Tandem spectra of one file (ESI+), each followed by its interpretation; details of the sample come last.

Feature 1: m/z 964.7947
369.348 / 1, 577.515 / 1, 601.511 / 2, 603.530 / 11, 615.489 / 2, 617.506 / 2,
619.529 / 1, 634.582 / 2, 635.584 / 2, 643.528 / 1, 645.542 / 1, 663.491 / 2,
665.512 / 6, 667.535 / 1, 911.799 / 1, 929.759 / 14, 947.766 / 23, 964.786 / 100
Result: Mass differences fit NH3 to 947.766, H2O + NH3 to 929.759. Eluted at 9.6 min.

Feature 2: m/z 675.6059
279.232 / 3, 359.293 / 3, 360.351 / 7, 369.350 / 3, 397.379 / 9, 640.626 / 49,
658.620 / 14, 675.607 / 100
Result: Best ion formula, uncertain: C47H79O2+. This scan alone may not settle the call. Eluted at 9.6 min.

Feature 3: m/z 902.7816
277.214 / 3, 589.514 / 8, 591.532 / 9 "C38H71O4+", 601.491 / 4, 603.498 / 11 "C38H67O5+", 605.509 / 5,
615.497 / 15 "C39H67O5+", 617.514 / 6 "C39H69O5+", 629.511 / 3 "C40H69O5+", 853.711 / 3, 867.746 / 4 "C56H99O6+ loss of H2O + NH3", 885.750 / 59 "C56H101O7+ loss of NH3",
902.768 / 100
Result: Best ion formula, uncertain: C56H104NO7+. Eluted at 9.7 min.

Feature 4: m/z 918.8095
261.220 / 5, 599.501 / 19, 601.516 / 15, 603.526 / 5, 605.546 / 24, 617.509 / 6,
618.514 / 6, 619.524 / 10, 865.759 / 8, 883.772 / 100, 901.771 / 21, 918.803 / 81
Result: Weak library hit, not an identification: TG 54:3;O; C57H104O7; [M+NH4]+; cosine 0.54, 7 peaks. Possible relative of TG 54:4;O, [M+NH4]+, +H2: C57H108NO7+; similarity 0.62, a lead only. Mass differences fit H2O + NH3 to 883.772. Eluted at 9.7 min.

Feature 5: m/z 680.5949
277.216 / 6 "C18H29O2+", 295.226 / 17 "C18H31O3+", 369.351 / 100 "C27H45+", 663.454 / 6, 663.568 / 29 "C45H75O3+ loss of NH3", 680.596 / 22 "C45H78NO3+ precursor"
Result: [M+NH4]+ of C45H74O3; a weak lead is CCCc1oc(CCCCCCCCC(=O)OC2CCC3(C)C(=CCC4C3CCC3(C)C(C(C)CCCC(C)C)CCC43)C2)c(C)c1C or something close to it. Likely class: Steroids and steroid derivatives. Eluted at 9.7 min.
Ranked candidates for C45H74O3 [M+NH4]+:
  CCCCCc1oc(CCCCCCC(=O)OC2CCC3(C)C(=CCC4C3CCC3(C)C(C(C)CCCC(C)C)CCC43)C2)c(C)c1C (14%)
  CCCc1oc(CCCCCCCCC(=O)OC2CCC3(C)C(=CCC4C3CCC3(C)C(C(C)CCCC(C)C)CCC43)C2)c(C)c1C (10%)
  something else (76%)

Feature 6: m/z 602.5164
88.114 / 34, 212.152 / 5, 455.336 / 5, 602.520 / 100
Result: Best ion formula, uncertain: C38H68NO4+. This scan alone may not settle the call. Eluted at 9.7 min.

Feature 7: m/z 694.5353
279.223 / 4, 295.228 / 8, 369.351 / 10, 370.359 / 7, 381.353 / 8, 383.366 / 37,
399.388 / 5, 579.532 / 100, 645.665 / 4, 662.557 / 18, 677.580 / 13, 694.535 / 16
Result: The ion is C37H77NO8P+. Eluted at 9.7 min.

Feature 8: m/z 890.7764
573.480 / 2, 577.516 / 37 "C37H69O4+", 579.532 / 7 "C37H71O4+", 589.479 / 11 "C37H65O5+", 591.495 / 35 "C37H67O5+", 599.493 / 2 "C35H67O7+",
603.528 / 3, 617.509 / 45 "C39H69O5+", 855.738 / 8 "C55H99O6+ loss of H2O + NH3", 873.750 / 36 "C55H101O7+ loss of NH3", 890.777 / 100 "C55H104NO7+ precursor"
Result: Best ion formula, uncertain: C55H104NO7+. Eluted at 9.8 min.

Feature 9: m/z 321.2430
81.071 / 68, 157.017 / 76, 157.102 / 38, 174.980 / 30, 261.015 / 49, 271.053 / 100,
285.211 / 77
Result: The ion is C20H33O3+. This scan alone may not settle the call. Eluted at 9.8 min.

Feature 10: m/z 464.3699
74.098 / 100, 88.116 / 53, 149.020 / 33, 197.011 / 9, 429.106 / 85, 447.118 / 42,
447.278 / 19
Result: Best ion formula, uncertain: C28H50NO4+. This scan alone may not settle the call. Some main peaks are unassigned, so the spectrum may be mixed. Eluted at 9.8 min.

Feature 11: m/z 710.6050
295.225 / 5 "C18H31O3+", 367.337 / 30 "C27H43+", 369.350 / 100 "C27H45+", 370.355 / 6, 371.356 / 6, 397.380 / 14 "C29H49+",
399.392 / 4, 411.363 / 9 "C29H47O+", 647.576 / 21 "C45H75O2+ loss of CH5NO2", 693.590 / 5, 693.627 / 11
Result: Best ion formula, uncertain: C46H80NO4+. Eluted at 9.8 min.

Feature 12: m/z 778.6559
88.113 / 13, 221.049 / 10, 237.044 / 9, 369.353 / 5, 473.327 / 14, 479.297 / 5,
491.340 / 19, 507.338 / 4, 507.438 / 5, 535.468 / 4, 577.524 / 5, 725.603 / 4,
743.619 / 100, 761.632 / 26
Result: Mass differences fit NH3 to 761.632, H2O + NH3 to 743.619. By mass alone: 88.113 C5H14N+. Eluted at 9.8 min.

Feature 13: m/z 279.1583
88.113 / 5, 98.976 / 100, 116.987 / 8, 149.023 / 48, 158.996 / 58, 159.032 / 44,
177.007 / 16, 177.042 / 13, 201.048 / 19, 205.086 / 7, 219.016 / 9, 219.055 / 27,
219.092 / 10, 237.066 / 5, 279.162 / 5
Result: Likely calcium adduct ion: CaC10H27N2O4+. Eluted at 9.9 min.

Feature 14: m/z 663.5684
277.215 / 7 "C18H29O2+", 295.226 / 14 "C18H31O3+", 369.351 / 100 "C27H45+", 663.565 / 24 "C45H75O3+ precursor"
Result: Likely formula C45H74O3 ([M+H]+, ion C45H75O3+). Likely class: Steroids and steroid derivatives. Eluted at 9.9 min.
Ranked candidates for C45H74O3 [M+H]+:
  CCCCCc1oc(CCCCCCC(=O)OC2CCC3(C)C(=CCC4C3CCC3(C)C(C(C)CCCC(C)C)CCC43)C2)c(C)c1C (14%)
  something else (86%)

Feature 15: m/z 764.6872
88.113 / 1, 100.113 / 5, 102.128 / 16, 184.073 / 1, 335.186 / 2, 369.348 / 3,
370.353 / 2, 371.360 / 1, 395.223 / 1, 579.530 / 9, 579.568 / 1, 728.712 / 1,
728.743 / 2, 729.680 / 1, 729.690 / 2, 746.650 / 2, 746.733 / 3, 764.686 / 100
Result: By mass alone: 102.128 C6H16N+, 100.113 C6H14N+, 88.113 C5H14N+. Eluted at 9.9 min.

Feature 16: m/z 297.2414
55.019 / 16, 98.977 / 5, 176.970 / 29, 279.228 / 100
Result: Best ion formula, uncertain: C18H33O3+. Eluted at 9.9 min.

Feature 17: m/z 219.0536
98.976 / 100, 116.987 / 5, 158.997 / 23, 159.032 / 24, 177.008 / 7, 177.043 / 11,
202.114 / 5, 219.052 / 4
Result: Likely metal adduct ion. Eluted at 9.9 min.

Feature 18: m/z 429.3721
137.099 / 2, 149.094 / 5, 163.112 / 4 "C11H15O+", 165.091 / 21 "C10H13O2+", 177.092 / 6 "C11H13O2+", 189.125 / 3,
191.108 / 3 "C12H15O2+", 201.130 / 4, 205.123 / 7 "C13H17O2+", 219.136 / 4, 219.153 / 1, 233.150 / 3,
275.201 / 1 "C18H27O2+ loss of C11H22", 289.215 / 2 "C19H29O2+ loss of C10H20", 383.345 / 2, 387.319 / 2, 411.362 / 2 "C29H47O+ loss of H2O", 429.369 / 100 "C29H49O2+ precursor"
Result: The ion is C29H49O2+. This scan alone may not settle the call. Eluted at 10.0 min.

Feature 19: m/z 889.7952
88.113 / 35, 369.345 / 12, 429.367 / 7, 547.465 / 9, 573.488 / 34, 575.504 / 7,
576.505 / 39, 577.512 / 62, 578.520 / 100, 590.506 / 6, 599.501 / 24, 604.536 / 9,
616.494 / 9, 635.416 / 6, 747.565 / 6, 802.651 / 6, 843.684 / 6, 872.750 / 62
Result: Best ion formula, uncertain: C56H106NO6+. What was isolated is the M+1 isotope of that ion. Eluted at 10.0 min.

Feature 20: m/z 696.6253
147.115 / 4, 161.131 / 5, 203.178 / 5 "C15H23+", 243.214 / 5, 257.228 / 5 "C19H29+", 275.244 / 8,
293.208 / 4, 297.243 / 8 "C18H33O3+", 367.338 / 13 "C27H43+", 369.352 / 73 "C27H45+", 381.348 / 7, 383.366 / 100 "C28H47+",
581.547 / 21, 647.581 / 9 "C45H75O2+ loss of CH7NO", 679.594 / 11, 696.627 / 66 "C46H82NO3+ precursor"
Result: Likely formula C46H78O3 ([M+NH4]+, ion C46H82NO3+). Eluted at 10.0 min.
Ranked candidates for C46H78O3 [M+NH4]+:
  CCCCCC=CC=CC(O)CCCCCCCC(=O)OC1CCC2(C)C(=CCC3C2CCC2(C)C(C(C)CCC(C)C(C)C)CCC32)C1 (in silico) (5%)
  CCCCCC(O)C=CC=CCCCCCCCC(=O)OC1CCC2(C)C(=CCC3C2CCC2(C)C(C(C)CCC(C)C(C)C)CCC32)C1 (in silico) (4%)
  CCCCCC1OC1CC=CCCCCCCCC(=O)OC1CCC2(C)C(=CCC3C2CCC2(C)C(C(C)CCC(C)C(C)C)CCC32)C1 (in silico) (3%)
  something else (88%)

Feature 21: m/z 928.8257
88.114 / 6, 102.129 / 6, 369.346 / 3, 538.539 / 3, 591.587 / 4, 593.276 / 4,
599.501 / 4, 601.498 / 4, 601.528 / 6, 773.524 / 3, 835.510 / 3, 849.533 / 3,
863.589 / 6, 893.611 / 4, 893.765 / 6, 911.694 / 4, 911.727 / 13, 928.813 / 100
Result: Best ion formula, uncertain: C59H110NO6+. Eluted at 10.1 min.

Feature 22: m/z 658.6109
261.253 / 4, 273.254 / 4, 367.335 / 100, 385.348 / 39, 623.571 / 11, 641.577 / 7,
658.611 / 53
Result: Best ion formula, uncertain: C43H80NO3+. Another ion of the same compound would help confirm this. Eluted at 10.1 min.

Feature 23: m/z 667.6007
145.104 / 3, 159.114 / 9, 161.130 / 5, 185.126 / 3, 245.223 / 3, 255.206 / 3,
279.240 / 3, 301.287 / 5 "C22H37+", 313.285 / 2, 367.337 / 50 "C27H43+", 368.332 / 8, 368.352 / 3,
369.349 / 20 "C27H45+", 369.361 / 3, 383.331 / 3 "C27H43O+", 385.346 / 42 "C27H45O+", 650.638 / 5, 667.599 / 100 "C45H79O3+ precursor"
Result: Tentatively the lipid CE 18:1;O (C45H78O3, [M+H]+). This scan alone may not settle the call. Eluted at 10.1 min.

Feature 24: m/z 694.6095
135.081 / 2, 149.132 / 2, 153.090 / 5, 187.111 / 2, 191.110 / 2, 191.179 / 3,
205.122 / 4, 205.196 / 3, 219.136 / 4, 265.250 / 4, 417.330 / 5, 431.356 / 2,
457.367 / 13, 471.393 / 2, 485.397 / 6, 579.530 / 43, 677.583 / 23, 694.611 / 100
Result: Formula candidates: C41H80N3O5+ (score 0.16, explains 90%). Mass differences fit NH3 to 677.583. Eluted at 10.2 min.

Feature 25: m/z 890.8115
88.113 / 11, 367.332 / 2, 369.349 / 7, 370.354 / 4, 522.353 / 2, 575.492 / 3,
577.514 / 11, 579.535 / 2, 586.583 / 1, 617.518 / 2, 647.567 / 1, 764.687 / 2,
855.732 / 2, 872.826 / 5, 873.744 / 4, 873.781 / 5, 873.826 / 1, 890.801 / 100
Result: Best ion formula, uncertain: C56H108NO6+. Eluted at 10.2 min.

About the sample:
Organism: Rattus norvegicus
Treatment: caloric restriction 40%
Genotype: high capacity runner
Feeding state: Fed
Method: reversed phase LC-QTOF
Time: 52 weeks of diet
Material: plasma
Project: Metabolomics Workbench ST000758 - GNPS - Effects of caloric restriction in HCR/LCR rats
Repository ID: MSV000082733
